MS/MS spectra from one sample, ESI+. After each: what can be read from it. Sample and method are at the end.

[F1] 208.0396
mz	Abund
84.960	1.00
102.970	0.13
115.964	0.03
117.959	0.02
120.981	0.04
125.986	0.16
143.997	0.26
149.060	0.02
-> Probably not a sample metabolite as such: calcium adduct ion, CaC7H10N3O2+. (p = 0.80). Observed at 361 s.

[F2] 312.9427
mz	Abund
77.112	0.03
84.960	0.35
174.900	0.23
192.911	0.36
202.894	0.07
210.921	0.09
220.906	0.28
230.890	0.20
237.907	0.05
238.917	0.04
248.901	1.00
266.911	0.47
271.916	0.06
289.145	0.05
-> Likely inorganic or metal-containing ion. (p = 0.80). Observed at 361 s.

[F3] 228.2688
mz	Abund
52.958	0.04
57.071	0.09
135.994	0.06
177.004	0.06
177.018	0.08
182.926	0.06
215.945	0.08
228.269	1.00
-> Ion formula C15H34N+; adduct and structure open. Observed at 362 s.

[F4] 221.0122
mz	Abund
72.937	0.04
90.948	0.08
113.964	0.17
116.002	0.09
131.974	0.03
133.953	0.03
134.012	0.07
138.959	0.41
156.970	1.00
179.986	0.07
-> Likely inorganic or metal-containing ion. (p = 0.80). Observed at 364 s.

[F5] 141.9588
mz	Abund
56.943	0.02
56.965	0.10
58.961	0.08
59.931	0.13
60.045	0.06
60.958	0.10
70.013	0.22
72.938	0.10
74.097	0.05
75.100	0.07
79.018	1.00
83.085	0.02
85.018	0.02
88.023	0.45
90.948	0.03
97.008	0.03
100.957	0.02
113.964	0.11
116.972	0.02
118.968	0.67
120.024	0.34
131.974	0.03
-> Likely inorganic or metal-containing ion. (p = 0.80). Observed at 365 s.

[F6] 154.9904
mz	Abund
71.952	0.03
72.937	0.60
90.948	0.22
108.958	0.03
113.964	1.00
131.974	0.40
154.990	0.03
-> Likely inorganic or metal-containing ion. (p = 0.80). Observed at 365 s.

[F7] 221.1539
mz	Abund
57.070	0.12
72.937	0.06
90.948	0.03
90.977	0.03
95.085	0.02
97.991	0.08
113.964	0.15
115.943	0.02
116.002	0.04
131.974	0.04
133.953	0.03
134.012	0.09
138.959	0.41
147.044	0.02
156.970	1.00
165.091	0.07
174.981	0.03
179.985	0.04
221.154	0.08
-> Best ion formula, uncertain: C14H21O2+. The call may need more than this one scan. Much of the strong signal is not assigned to this ion. Observed at 366 s.

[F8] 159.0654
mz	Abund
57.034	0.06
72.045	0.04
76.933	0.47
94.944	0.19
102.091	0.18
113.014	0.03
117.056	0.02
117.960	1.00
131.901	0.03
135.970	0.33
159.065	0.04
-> Likely inorganic or metal-containing ion. (p = 0.80). Observed at 367 s.

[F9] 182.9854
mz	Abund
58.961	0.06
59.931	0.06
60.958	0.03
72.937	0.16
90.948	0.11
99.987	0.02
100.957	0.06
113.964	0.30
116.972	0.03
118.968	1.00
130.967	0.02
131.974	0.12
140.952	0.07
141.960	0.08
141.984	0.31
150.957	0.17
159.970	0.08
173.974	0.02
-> Likely inorganic or metal-containing ion. (p = 0.80). Observed at 367 s.

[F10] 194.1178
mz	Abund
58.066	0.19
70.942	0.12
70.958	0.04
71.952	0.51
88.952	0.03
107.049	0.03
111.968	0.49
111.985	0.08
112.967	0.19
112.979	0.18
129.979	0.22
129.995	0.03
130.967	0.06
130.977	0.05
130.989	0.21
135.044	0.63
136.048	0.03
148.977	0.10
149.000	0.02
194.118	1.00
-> C11H16NO2+; most likely C11H16NO2 as [M]+. No structure assigned. Much of the strong signal is not assigned to this ion. Observed at 369 s.

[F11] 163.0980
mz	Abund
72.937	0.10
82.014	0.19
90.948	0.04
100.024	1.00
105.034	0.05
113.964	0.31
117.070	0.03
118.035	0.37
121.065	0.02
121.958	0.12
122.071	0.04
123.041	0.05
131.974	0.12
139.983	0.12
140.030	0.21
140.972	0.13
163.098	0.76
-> Best ion formula, uncertain: C8H11N4+. The call may need more than this one scan. Much of the strong signal is not assigned to this ion. Observed at 370 s.

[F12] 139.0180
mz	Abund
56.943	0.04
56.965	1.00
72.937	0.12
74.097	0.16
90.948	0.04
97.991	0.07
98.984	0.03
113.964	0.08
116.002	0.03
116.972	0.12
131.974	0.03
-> Likely inorganic or metal-containing ion. (p = 0.80). Observed at 370 s.

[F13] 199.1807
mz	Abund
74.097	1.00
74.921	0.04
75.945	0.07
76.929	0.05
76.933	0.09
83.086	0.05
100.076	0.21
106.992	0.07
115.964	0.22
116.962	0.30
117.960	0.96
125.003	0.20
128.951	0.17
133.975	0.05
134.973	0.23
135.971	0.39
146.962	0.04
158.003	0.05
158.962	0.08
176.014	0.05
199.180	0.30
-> Best ion formula, uncertain: C11H23N2O+. Much of the strong signal is not assigned to this ion. Observed at 370 s.

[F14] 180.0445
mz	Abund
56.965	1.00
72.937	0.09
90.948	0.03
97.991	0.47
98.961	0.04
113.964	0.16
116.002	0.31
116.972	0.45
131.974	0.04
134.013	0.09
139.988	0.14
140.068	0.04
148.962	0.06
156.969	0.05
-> Probably not a sample metabolite as such: calcium adduct ion, CaC6H10N3O+. (p = 0.94). Observed at 371 s.

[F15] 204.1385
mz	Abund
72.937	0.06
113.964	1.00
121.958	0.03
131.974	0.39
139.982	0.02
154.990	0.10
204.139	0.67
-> Best ion formula, uncertain: C13H18NO+. The call may need more than this one scan. Much of the strong signal is not assigned to this ion. Observed at 373 s.

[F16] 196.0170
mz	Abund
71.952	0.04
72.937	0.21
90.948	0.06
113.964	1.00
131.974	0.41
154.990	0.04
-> Likely inorganic or metal-containing ion. (p = 0.80). Observed at 374 s.

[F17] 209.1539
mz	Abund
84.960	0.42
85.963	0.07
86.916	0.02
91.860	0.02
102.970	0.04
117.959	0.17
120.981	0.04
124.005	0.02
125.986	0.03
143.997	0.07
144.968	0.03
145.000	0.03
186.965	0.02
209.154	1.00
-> Likely inorganic or metal-containing ion. A better scan would help confirm this. (p = 0.78). Observed at 374 s.

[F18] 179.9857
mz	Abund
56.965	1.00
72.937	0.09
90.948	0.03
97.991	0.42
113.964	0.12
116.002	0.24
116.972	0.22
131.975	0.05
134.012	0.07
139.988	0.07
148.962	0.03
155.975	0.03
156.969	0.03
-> Likely inorganic or metal-containing ion. (p = 0.80). Observed at 376 s.

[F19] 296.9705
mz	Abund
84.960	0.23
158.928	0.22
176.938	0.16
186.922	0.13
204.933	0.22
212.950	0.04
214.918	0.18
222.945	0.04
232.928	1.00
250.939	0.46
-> Likely inorganic or metal-containing ion. (p = 0.80). Observed at 377 s.

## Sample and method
Instrument: Q Exactive
Run type: standard
Material: Sigma chemical standard mixture
Method: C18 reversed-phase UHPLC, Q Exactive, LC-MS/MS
Data set: ONR - Primary - Standards
